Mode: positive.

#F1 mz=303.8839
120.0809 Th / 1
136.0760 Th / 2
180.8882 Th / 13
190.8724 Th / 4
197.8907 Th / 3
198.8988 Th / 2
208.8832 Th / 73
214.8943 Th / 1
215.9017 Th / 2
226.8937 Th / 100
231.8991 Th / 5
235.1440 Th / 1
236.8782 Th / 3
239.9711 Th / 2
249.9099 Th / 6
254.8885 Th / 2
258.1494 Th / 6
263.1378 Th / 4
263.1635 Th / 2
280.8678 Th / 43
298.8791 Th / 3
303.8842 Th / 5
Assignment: Reads as inorganic or metal-containing ion. (p = 0.80). Retention 6.1 min.

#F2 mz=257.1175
81.0340 Th / 2 C5H5O+
86.0970 Th / 2
91.0550 Th / 4 C7H7+
95.0859 Th / 2 C7H11+
98.0606 Th / 25
98.0969 Th / 2
109.1013 Th / 2 C8H13+
112.0761 Th / 3
113.0601 Th / 31 C6H9O2+
113.9642 Th / 2
117.0701 Th / 2 C9H9+
126.0552 Th / 18
145.0650 Th / 10 C10H9O+
159.0807 Th / 2 C11H11O+ loss of C5H6O2
171.0441 Th / 21 C11H7O2+ loss of C5H10O
175.0340 Th / 3
179.0704 Th / 5 C10H11O3+ loss of C6H6
187.0755 Th / 3 C12H11O2+ loss of C4H6O
197.1289 Th / 3
211.1440 Th / 11
225.1234 Th / 2
257.1173 Th / 100 precursor
Assignment: Likely formula C16H16O3 ([M+H]+, ion C16H17O3+). (p = 0.86). Retention 6.2 min.
Chance of each structure for C16H16O3 [M+H]+: CCCc1cc(O)c(C=Cc2ccccc2)c(=O)o1 (in silico) (0.15) | none of these (0.85)

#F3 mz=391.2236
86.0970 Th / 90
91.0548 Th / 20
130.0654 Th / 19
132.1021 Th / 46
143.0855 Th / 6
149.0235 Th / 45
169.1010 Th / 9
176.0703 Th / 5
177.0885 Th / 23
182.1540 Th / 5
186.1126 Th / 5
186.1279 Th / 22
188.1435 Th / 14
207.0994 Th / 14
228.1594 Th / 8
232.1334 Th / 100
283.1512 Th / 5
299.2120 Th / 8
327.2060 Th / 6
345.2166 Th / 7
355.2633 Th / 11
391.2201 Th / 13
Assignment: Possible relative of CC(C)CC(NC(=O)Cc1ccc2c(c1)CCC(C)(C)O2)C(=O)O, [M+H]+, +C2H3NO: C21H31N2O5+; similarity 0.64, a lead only. Formula candidates: C21H31N2O5+ (score 0.84, explains 83%). Top candidate: [M+H]+ of C21H30N2O5. If C21H31N2O5+: assigned ions: 345.2166 C20H29N2O3+, 327.2060 C20H27N2O2+, 299.2120 C19H27N2O+, 232.1334 C14H18NO2+, 228.1594 C12H22NO3+, 188.1435 C13H18N+, 186.1279 C13H16N+, 186.1126 C9H16NO3+, 182.1540 C11H20NO+, 176.0703 C10H10NO2+, 169.1010 C13H13+, 149.0235 C8H5O3+, 143.0855 C11H11+, 132.1021 C6H14NO2+, 130.0654 C9H8N+, 91.0548 C7H7+, 86.0970 C5H12N+. Precursor loses C8H13NO5 to 188.1435. Retention 6.1 min.

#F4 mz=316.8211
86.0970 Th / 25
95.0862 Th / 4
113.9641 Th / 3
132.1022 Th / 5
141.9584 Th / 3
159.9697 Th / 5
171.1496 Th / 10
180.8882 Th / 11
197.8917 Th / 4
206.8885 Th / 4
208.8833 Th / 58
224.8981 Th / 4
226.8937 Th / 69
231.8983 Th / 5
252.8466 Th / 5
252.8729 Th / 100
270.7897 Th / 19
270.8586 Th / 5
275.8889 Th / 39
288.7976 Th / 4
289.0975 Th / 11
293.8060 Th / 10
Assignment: Reads as inorganic or metal-containing ion. (p = 0.80). Retention 6.2 min.

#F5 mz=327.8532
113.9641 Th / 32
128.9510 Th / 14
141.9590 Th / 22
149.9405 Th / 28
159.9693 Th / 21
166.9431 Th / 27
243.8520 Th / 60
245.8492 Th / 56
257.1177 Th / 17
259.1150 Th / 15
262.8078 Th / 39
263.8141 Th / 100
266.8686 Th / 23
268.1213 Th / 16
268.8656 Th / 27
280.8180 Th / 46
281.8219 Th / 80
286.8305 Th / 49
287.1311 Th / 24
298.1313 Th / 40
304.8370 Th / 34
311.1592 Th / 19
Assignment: Reads as inorganic or metal-containing ion. (p = 0.80). Retention 6.2 min.

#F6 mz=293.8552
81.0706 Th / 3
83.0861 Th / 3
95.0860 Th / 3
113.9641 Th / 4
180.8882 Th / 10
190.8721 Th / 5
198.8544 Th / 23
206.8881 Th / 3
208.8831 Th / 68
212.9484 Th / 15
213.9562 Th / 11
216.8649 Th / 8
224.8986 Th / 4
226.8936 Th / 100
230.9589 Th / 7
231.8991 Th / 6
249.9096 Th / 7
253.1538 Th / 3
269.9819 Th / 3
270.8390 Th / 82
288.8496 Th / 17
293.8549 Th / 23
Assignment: Reads as inorganic or metal-containing ion. (p = 0.80). Retention 6.2 min.

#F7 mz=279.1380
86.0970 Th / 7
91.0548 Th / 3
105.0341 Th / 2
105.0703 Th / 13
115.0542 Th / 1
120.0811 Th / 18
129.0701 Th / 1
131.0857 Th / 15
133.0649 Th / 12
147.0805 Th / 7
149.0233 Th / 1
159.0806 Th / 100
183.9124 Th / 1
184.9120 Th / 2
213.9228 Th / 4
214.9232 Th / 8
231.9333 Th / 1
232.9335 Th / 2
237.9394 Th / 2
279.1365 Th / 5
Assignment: Formula candidates: C19H19O2+ (score 0.84, explains 60%). If C19H19O2+: fragments: 159.0806 C11H11O+, 147.0805 C10H11O+, 133.0649 C9H9O+, 131.0857 C10H11+, 105.0703 C8H9+. Retention 6.2 min.

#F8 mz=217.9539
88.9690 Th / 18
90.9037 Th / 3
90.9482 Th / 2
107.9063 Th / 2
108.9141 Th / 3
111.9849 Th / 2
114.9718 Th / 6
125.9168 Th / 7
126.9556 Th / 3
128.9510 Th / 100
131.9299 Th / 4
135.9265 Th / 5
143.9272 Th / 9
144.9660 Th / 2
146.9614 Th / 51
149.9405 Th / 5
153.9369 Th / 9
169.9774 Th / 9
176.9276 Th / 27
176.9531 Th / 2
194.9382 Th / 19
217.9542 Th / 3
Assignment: Reads as inorganic or metal-containing ion. (p = 0.80). Retention 6.3 min.

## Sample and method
Source: Alteromonas
Acquired on: Q Exactive
Run details: method: native ESI with post-column iron addition; genotype: wild type; extract: PPL SPE, acidified to pH 2; medium: iron-free medium
Title: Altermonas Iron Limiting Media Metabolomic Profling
Keywords: Altermonas, Petrobactin, Siderophores, Metabolomics
